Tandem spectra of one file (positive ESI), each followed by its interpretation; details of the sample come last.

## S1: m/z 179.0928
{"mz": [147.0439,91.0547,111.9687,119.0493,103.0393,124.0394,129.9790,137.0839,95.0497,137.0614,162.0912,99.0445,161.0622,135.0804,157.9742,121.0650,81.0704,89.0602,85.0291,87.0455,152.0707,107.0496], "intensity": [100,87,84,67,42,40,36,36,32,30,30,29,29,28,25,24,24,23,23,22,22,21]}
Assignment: Tentative composition C8H11N4O+. A better scan would help confirm this. Retention 0.5 min.

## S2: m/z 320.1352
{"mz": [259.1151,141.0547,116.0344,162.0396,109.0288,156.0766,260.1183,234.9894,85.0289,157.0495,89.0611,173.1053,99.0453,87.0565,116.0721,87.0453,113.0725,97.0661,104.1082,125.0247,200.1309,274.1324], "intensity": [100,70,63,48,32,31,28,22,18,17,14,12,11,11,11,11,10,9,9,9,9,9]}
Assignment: Tentative composition C13H22NO8+. A better scan would help confirm this. Retention 0.6 min.
Fragment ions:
85.0289 = C4H5O2+
109.0288 = C6H5O2+
141.0547 = C7H9O3+ (C6H13NO5 lost)
157.0495 = C7H9O4+ (C6H13NO4 lost)
162.0396 = C5H8NO5+ (C8H14O3 lost)

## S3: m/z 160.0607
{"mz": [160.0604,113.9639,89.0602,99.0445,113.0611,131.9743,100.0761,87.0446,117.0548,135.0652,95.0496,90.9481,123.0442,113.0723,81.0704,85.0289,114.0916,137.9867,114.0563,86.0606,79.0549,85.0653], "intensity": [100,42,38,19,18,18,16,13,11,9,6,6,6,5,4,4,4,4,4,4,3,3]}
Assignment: Tentative composition C6H10NO4+. The call may need more than this one scan. Retention 0.6 min.

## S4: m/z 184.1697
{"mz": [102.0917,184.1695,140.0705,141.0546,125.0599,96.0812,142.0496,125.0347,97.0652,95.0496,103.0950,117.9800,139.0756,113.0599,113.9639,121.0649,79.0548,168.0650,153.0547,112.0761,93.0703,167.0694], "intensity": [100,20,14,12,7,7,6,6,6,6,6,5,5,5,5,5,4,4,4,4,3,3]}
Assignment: C11H22NO+; most likely C11H21NO as [M+H]+. No structure assigned. Retention 0.6 min.
Fragment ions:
79.0548 = C6H7+ (C5H15NO lost)
95.0496 = C6H7O+ (C5H15N lost)
96.0812 = C6H10N+ (C5H12O lost)
97.0652 = C6H9O+ (C5H13N lost)
102.0917 = C5H12NO+ (C6H10 lost)
184.1695 = precursor

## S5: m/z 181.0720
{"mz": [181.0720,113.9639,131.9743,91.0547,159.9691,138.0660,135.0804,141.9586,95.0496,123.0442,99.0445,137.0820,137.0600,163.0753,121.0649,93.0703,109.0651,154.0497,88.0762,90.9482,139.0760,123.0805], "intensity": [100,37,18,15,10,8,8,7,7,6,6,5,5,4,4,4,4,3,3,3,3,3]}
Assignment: Tentative composition C7H9N4O2+. Retention 0.7 min.

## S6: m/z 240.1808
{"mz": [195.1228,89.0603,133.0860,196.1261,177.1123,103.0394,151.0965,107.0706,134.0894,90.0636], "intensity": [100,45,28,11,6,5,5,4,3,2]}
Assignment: Likely 3,6,9,12-Tetraoxatetradecan-1-ol, CCOCCOCCOCCOCCO (C10H22O5, [M+NH4]+). Retention 0.6 min.
Fragment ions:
89.0603 = C4H9O2+ (C6H17NO3 lost)
103.0394 = C4H7O3+ (C6H19NO2 lost)
107.0706 = C4H11O3+ from *OCCOCCO
151.0965 = C6H15O4+ from *OCCOCCOCCO
195.1228 = C8H19O5+ (C2H7N lost)
Candidates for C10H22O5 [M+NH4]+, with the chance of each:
3,6,9,12-Tetraoxatetradecan-1-ol, CCOCCOCCOCCOCCO: 73%
something else: 27%

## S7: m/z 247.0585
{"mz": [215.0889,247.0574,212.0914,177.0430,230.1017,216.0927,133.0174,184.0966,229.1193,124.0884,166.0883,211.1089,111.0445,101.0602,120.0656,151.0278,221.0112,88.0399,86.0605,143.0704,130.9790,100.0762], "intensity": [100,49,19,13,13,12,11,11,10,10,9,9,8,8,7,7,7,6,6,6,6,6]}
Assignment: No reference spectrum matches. No confident formula. Low-mass fragments fit 143.0704 C7H11O3+, 120.0656 C4H10NO3+, 111.0445 C6H7O2+, 101.0602 C5H9O2+, 100.0762 C5H10NO+, 88.0399 C3H6NO2+, 86.0605 C4H8NO+. Retention 0.7 min.

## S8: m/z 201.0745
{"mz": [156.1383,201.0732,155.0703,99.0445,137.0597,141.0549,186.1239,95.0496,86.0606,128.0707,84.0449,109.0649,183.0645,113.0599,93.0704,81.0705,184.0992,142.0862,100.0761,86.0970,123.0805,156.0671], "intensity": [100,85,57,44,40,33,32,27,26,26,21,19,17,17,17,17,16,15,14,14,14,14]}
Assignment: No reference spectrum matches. No confident formula. Precursor loses H2O to 183.0645, CH2O2 to 155.0703, CH2O2 + H2O to 137.0597. Low-mass fragments fit 155.0703 C8H11O3+, 141.0549 C7H9O3+, 128.0707 C6H10NO2+, 123.0805 C8H11O+, 113.0599 C6H9O2+, 109.0649 C7H9O+, 99.0445 C5H7O2+, 95.0496 C6H7O+, 93.0704 C7H9+, 84.0449 C4H6NO+, 81.0705 C6H9+. Possible markers: 84.0449 (glutamate or glutamine fragment). Retention 0.6 min.

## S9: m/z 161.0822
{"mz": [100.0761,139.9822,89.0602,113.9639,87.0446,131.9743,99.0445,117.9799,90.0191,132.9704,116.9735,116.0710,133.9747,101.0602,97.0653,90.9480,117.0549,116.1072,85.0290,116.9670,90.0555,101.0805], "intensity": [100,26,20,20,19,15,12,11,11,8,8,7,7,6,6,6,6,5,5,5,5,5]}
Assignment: Ion formula C8H9N4+; adduct and structure open. A better scan would help confirm this. Some main peaks are unassigned, so the spectrum may be mixed. Retention 0.5 min.

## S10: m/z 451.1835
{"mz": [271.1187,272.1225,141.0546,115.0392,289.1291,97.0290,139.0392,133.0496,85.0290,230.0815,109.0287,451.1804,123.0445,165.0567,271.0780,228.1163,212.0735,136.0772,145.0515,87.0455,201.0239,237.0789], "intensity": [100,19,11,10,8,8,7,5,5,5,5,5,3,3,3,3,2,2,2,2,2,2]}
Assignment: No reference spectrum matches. No confident formula. Low-mass fragments fit 141.0546 C7H9O3+, 139.0392 C7H7O3+, 115.0392 C5H7O3+, 97.0290 C5H5O2+, 85.0290 C4H5O2+. Retention 0.6 min.

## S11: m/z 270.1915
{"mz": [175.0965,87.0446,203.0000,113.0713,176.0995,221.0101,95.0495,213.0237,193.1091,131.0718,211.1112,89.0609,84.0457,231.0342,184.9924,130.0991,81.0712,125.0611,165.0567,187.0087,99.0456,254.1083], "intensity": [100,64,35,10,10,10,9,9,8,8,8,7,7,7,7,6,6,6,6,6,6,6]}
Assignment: C11H28NO6+; most likely C11H24O6 as [M+NH4]+. No structure assigned. A better scan would help confirm this. Retention 0.7 min.
Fragment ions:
87.0446 = C4H7O2+ (C7H21NO4 lost)
95.0495 = C6H7O+ (C5H21NO5 lost)
175.0965 = C8H15O4+ (C3H13NO2 lost)

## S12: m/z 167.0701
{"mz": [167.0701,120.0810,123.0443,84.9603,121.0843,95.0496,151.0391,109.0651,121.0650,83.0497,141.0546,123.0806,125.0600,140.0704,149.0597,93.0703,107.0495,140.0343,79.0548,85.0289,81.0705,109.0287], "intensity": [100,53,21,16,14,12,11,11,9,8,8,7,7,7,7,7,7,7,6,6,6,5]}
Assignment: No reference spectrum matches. No confident formula. Precursor loses H2O to 149.0597, C2H2O to 125.0600, CO2 to 123.0806, CH2O2 to 121.0650. Low-mass fragments fit 141.0546 C7H9O3+, 125.0600 C7H9O2+, 123.0806 C8H11O+, 123.0443 C7H7O2+, 121.0650 C8H9O+, 109.0651 C7H9O+, 109.0287 C6H5O2+, 107.0495 C7H7O+, 95.0496 C6H7O+, 93.0703 C7H9+, 85.0289 C4H5O2+, 83.0497 C5H7O+, 81.0705 C6H9+, 79.0548 C6H7+. Retention 0.7 min.

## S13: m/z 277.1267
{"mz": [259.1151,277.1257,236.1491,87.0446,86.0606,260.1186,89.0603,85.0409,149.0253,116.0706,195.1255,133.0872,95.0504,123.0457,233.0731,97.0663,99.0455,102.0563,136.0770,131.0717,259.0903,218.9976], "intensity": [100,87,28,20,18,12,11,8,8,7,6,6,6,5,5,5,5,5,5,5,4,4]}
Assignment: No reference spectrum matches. No confident formula. Low-mass fragments fit 116.0706 C5H10NO2+, 89.0603 C4H9O2+, 87.0446 C4H7O2+, 86.0606 C4H8NO+. Retention 0.7 min.

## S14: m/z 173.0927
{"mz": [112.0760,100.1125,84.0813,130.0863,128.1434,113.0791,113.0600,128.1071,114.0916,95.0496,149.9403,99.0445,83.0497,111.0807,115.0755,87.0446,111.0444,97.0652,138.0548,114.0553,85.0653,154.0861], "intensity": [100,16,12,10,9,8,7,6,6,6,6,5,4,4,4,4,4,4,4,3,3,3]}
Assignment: C7H13N2O3+; most likely C7H12N2O3 as [M+H]+. No structure assigned. Retention 0.5 min.
Fragment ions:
83.0497 = C5H7O+ (C2H6N2O2 lost)
84.0813 = C5H10N+ (C2H3NO3 lost)
95.0496 = C6H7O+ (CH6N2O2 lost)
99.0445 = C5H7O2+ (C2H6N2O lost)
112.0760 = C6H10NO+ (CH3NO2 lost)
113.0600 = C6H9O2+ (CH4N2O lost)
114.0916 = C6H12NO+ (CHNO2 lost)
130.0863 = C6H12NO2+ (HNCO lost)

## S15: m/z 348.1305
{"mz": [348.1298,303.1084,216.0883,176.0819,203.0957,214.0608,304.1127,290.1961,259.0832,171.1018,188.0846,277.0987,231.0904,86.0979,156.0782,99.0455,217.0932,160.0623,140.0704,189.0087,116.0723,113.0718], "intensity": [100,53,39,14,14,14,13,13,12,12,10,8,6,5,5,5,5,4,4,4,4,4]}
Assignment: Likely Kinetin Riboside, OCC1OC(n2cnc3c(NCc4ccco4)ncnc32)C(O)C1O or a close isomer (C15H17N5O5, [M+H]+). Retention 0.6 min.
Fragment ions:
113.0718 = C5H9N2O+
140.0704 = C7H10NO2+
160.0623 = C7H6N5+ (C8H12O5 lost)
171.1018 = C9H15O3+ (C6H3N5O2 lost)
176.0819 = C9H10N3O+ (C6H8N2O4 lost)
214.0608 = C11H8N3O2+ (C4H10N2O3 lost)
216.0883 = C10H10N5O+ (C5H8O4 lost)
259.0832 = C12H11N4O3+ (C3H7NO2 lost)
303.1084 = C14H15N4O4+ (CH3NO lost)
348.1298 = precursor
Candidates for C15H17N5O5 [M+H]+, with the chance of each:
Kinetin Riboside, OCC1OC(n2cnc3c(NCc4ccco4)ncnc32)C(O)C1O: 46%
CC#Cc1nc(N)c2c(C(N)=O)cn(C3OC(CO)C(O)C3O)c2n1: 6%
something else: 48%

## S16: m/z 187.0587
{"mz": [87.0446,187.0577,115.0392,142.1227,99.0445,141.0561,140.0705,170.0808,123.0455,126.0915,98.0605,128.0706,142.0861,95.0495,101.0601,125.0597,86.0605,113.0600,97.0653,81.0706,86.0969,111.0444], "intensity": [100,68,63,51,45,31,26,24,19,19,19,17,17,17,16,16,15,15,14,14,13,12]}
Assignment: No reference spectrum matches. No confident formula. Low-mass fragments fit 125.0597 C7H9O2+, 115.0392 C5H7O3+, 113.0600 C6H9O2+, 111.0444 C6H7O2+, 101.0601 C5H9O2+, 99.0445 C5H7O2+, 97.0653 C6H9O+, 95.0495 C6H7O+, 87.0446 C4H7O2+. Retention 0.5 min.

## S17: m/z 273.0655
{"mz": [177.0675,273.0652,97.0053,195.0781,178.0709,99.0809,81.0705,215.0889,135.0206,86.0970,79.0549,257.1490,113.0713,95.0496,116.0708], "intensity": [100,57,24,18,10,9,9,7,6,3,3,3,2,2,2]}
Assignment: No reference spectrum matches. Formula candidates: C14H15ClNaO2+ (score 0.09, explains 66%). Low-mass fragments fit 99.0809 C6H11O+, 81.0705 C6H9+. Retention 0.7 min.

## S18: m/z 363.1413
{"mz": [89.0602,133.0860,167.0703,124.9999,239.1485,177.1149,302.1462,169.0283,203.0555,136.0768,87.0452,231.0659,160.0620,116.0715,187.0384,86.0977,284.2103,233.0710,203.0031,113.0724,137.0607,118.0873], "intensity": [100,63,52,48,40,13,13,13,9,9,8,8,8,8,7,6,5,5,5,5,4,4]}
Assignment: C12H28O10P+; most likely C12H27O10P as [M+H]+. No structure assigned. Retention 0.6 min.
Fragment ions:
89.0602 = C4H9O2+
124.9999 = C2H6O4P+
137.0607 = C8H9O2+
167.0703 = C9H11O3+ (C3H17O7P lost)
187.0384 = C11H7O3+ (CH21O7P lost)
239.1485 = C10H23O6+ (C2H5O4P lost)
Candidates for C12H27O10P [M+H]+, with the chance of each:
hexaethylene glycol monophosphate, O=P(O)(O)OCCOCCOCCOCCOCCOCCO: 45%
bis[2-[2-(2-hydroxyethoxy)ethoxy]ethyl] hydrogen phosphate, O=P(O)(OCCOCCOCCO)OCCOCCOCCO: 4%
something else: 51%

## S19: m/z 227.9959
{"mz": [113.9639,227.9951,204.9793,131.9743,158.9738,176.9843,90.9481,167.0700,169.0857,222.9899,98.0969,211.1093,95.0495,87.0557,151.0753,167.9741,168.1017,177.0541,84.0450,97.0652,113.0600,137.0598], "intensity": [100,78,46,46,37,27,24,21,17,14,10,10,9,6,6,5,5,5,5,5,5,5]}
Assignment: Probably not a sample metabolite as such: iron adduct ion, FeC7H10NO4+. Retention 0.6 min.

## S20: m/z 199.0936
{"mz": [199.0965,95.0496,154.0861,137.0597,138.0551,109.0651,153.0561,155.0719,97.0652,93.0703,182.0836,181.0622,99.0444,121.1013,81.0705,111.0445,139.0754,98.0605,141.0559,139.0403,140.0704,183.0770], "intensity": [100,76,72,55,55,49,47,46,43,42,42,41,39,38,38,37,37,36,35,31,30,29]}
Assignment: Tentative composition C10H15O4+. Retention 0.5 min.

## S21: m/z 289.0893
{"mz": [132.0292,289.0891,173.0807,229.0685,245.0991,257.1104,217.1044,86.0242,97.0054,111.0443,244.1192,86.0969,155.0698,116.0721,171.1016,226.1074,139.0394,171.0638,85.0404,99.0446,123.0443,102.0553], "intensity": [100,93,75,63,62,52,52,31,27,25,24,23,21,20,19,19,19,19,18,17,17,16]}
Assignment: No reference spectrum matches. No confident formula. Precursor loses CO2 to 245.0991, C2H4O2 to 229.0685. Low-mass fragments fit 139.0394 C7H7O3+, 123.0443 C7H7O2+, 111.0443 C6H7O2+, 102.0553 C4H8NO2+, 99.0446 C5H7O2+, 86.0969 C5H12N+, 86.0242 C3H4NO2+, 85.0404 C3H5N2O+. Possible markers: 86.0969 (leucine or isoleucine immonium). Retention 0.6 min.

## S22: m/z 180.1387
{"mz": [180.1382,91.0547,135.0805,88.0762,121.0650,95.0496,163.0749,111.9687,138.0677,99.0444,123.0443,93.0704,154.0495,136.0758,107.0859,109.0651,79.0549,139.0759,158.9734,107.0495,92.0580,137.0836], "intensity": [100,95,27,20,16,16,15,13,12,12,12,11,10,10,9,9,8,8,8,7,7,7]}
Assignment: Tentative composition C11H18NO+. Retention 0.6 min.
Fragment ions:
79.0549 = C6H7+ (C5H11NO lost)
88.0762 = C4H10NO+ (C7H8 lost)
91.0547 = C7H7+ (C4H11NO lost)
93.0704 = C7H9+ (C4H9NO lost)
95.0496 = C6H7O+ (C5H11N lost)
107.0495 = C7H7O+ (C4H11N lost)
107.0859 = C8H11+ (C3H7NO lost)
109.0651 = C7H9O+ (C4H9N lost)
121.0650 = C8H9O+ (C3H9N lost)
135.0805 = C9H11O+ (C2H7N lost)
136.0758 = C8H10NO+ (C3H8 lost)
180.1382 = precursor

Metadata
Sample origin: Homo sapiens
Instrument: Q Exactive
Study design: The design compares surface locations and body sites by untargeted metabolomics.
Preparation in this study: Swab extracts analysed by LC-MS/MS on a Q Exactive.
Material: skin swab
Area: left
Study: MS Human habitat Group 3
